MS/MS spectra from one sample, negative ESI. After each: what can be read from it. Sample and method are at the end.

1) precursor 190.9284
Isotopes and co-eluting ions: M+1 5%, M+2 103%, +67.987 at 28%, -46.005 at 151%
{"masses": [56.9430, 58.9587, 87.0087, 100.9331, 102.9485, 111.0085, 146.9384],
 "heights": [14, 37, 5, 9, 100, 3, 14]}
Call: Likely inorganic or metal-containing ion. Retention 8.5 min. Collision energy 35.

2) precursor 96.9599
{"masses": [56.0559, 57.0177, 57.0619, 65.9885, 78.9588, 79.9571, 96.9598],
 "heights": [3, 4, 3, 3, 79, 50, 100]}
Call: Likely inorganic or metal-containing ion. Retention 8.5 min. Collision energy 35.

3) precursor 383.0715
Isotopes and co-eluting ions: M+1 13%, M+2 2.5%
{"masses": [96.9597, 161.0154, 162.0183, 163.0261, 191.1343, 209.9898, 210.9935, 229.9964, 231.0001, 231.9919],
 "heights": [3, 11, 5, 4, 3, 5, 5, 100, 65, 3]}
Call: [M-H]- of C16H15F2N3O4S, probably Pantoprazole, COc1ccnc(CS(=O)c2nc3cc(OC(F)F)ccc3[nH]2)c1OC. Class: Benzimidazoles. The selected precursor is its M+1 isotope peak. Retention 8.5 min. Collision energy 35.

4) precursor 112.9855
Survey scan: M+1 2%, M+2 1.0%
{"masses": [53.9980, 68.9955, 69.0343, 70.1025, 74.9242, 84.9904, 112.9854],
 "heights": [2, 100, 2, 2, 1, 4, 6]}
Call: [M-H]- of C2HF3O2, probably Trifluoroacetic acid, O=C(O)C(F)(F)F. Class: Carboxylic acids and derivatives. Retention 8.6 min. Collision energy 35.
Assigned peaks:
68.9955 CF3- loss of CO2
84.9904 CF3O- loss of CO
112.9854 C2F3O2- (precursor)
Possible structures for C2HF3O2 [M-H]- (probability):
Trifluoroacetic acid, O=C(O)C(F)(F)F 0.81
not listed 0.19

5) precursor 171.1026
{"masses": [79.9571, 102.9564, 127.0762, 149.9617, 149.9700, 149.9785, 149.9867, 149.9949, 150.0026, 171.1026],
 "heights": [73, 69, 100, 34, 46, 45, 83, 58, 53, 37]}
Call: Likely formula C9H16O3 ([M-H]-, ion C9H15O3-). Some main peaks are unassigned, so the spectrum may be mixed. The spectrum may be mixed. Retention 8.5 min. Collision energy 35.

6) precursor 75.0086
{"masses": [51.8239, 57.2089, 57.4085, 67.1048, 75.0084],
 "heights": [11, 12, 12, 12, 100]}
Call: Ion formula C2H3O3-; adduct and structure open. May be an in-source fragment. Retention 8.5 min. Collision energy 35.

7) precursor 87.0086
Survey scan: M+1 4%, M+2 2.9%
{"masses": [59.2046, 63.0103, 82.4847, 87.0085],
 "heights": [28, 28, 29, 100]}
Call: Ion formula C3H3O3-; adduct and structure open. May be an in-source fragment. Retention 8.5 min. Collision energy 35.

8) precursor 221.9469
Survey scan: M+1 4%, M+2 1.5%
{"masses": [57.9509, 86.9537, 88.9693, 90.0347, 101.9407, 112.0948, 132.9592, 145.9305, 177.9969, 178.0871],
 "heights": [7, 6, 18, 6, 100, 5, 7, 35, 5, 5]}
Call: Likely inorganic or metal-containing ion. Retention 8.6 min. Collision energy 35.

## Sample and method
Sample origin: Homo sapiens
Mass spectrometer: Thermo Fusion Tribrid Orbitrap
Preparation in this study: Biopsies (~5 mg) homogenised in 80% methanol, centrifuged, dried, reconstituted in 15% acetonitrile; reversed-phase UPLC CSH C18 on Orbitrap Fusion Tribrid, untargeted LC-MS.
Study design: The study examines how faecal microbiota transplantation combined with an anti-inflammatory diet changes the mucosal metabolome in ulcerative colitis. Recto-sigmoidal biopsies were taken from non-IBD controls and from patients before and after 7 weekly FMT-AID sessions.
Sample metadata: treatment: before FMT-AID; clinical group: ulcerative colitis; material: colon biopsy; chromatography: Reversed phase; ACQUITY UPLC CSH C18 (100 x 1 mm, 1.7 um)
Project: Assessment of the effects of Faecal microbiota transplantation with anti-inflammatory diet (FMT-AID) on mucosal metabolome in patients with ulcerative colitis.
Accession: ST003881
